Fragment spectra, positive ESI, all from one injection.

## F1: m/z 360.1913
{70.0613 | 0.095 / 86.0934 | 0.030 / 104.0516 | 0.125 (C4H10NS+) / 181.0999 | 0.034 / 183.1490 | 0.078 (C10H19N2O+ loss of C6H11NO3S) / 201.1091 | 0.065 / 229.1547 | 1.000 (C11H21N2O3+ loss of C5H9NOS) / 230.1575 | 0.197 / 263.1420 | 0.031 / 312.1866 | 0.063}
Best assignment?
C16H30N3O4S+; most likely C16H29N3O4S as [M+H]+. No structure assigned. It comes off at 2.3 min.
Ranked candidates for C16H29N3O4S [M+H]+: Met-Pro-Ile, CCC(C)C(NC(=O)C1CCCN1C(=O)C(N)CCSC)C(=O)O: 0.26 | Met-Pro-Leu, CSCCC(N)C(=O)N1CCCC1C(=O)NC(CC(C)C)C(=O)O: 0.21 | not listed: 0.53

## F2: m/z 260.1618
{146.0582 | 0.131 (C9H8NO+ loss of C7H14O) / 147.0686 | 0.125 / 175.0623 | 0.689 / 176.0648 | 0.066 / 186.0546 | 0.332 / 187.0597 | 0.070 / 188.0693 | 0.083 (C11H10NO2+ loss of C5H12) / 201.0805 | 0.037 / 258.1493 | 0.235 / 260.1647 | 1.000 (precursor)}
Annotation?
C16H22NO2+; most likely C16H21NO2 as [M+H]+. No structure assigned. It comes off at 4.3 min.
Ranked candidates for C16H21NO2 [M+H]+: 2-heptyl-3-hydroxy-4(1H)-Quinolone, CCCCCCCc1nc2ccccc2c(O)c1O: 0.18 | not listed: 0.82

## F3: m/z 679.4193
{135.1177 | 0.373 (C10H15+) / 153.1272 | 1.000 (C10H17O+) / 163.1472 | 0.560 (C12H19+) / 171.1365 | 0.719 (C10H19O2+) / 181.1579 | 0.753 (C12H21O+) / 199.1683 | 0.848 (C12H23O2+) / 200.1724 | 0.150 / 239.0927 | 0.183 (C12H15O5+) / 275.1097 | 0.198 / 293.1225 | 0.105 (C12H21O8+)}
Identity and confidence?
Tentatively CCCCCCCCCC(CC(=O)OC(CCCCCCC)CC(=O)O)OC1OC(C)C(O)C(O)C1OC1OC(C)C(O)C(O)C1O or a related isomer (C34H62O13, [M+H]+). Likely class: Fatty Acyls. It comes off at 5.4 min.
Ranked candidates for C34H62O13 [M+H]+: CCCCCCCCCC(CC(=O)OC(CCCCCCC)CC(=O)O)OC1OC(C)C(O)C(O)C1OC1OC(C)C(O)C(O)C1O: 0.18 | CCCCCCCCCC(CC(=O)O)OC(=O)CC(CCCCCCC)OC1OC(C)C(O)C(O)C1OC1OC(C)C(O)C(O)C1O: 0.14 | not listed: 0.68

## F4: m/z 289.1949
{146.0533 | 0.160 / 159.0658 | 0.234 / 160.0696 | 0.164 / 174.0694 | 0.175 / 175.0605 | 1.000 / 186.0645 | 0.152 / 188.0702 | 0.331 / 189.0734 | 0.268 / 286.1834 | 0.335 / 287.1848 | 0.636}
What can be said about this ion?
Best ion formula, uncertain: C17H25N2O2+. A better scan would help confirm this. It comes off at 6.5 min.

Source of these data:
Species: Pseudomonas aeruginosa
Acquired on: microTOF LC
Study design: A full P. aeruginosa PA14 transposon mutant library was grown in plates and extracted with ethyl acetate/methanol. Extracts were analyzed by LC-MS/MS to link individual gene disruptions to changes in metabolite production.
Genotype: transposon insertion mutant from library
Strain: PA14
Extract: ethyl acetate/methanol
Study: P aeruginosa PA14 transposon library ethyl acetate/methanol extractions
